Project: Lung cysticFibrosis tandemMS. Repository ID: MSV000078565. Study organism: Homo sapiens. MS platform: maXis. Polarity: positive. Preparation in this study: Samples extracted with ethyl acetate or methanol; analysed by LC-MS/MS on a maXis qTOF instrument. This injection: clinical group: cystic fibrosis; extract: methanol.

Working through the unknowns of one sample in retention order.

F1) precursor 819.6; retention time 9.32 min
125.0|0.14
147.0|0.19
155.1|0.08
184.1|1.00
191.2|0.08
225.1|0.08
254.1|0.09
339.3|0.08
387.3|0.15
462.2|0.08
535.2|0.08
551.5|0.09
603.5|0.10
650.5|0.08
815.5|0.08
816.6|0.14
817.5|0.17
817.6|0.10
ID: Ion C48H88N2O6P+, likely [M+H]+ of C48H87N2O6P; structure open.

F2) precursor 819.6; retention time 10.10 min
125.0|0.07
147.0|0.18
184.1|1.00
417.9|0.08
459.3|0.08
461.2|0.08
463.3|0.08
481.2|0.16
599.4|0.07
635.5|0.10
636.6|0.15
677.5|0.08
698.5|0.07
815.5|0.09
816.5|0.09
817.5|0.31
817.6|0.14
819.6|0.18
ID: Ion C48H88N2O6P+, likely [M+H]+ of C48H87N2O6P; structure open.

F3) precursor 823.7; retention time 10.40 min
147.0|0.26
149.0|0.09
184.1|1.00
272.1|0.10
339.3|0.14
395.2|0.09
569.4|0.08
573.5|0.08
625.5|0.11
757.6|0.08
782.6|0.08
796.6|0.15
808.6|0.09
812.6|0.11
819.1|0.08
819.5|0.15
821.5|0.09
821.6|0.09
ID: Ion formula probably C48H92N2O6P+.

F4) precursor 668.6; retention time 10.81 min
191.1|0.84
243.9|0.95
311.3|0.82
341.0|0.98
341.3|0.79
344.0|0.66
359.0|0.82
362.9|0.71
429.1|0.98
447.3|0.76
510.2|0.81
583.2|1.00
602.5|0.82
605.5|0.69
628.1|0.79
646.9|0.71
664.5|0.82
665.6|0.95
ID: Ion formula probably C41H82NO5+.

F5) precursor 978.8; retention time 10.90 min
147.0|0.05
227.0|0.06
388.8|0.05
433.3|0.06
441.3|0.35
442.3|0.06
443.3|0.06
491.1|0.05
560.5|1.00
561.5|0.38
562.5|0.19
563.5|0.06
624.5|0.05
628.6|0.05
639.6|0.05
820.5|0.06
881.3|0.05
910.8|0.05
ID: Ion formula probably C63H112NO6+.
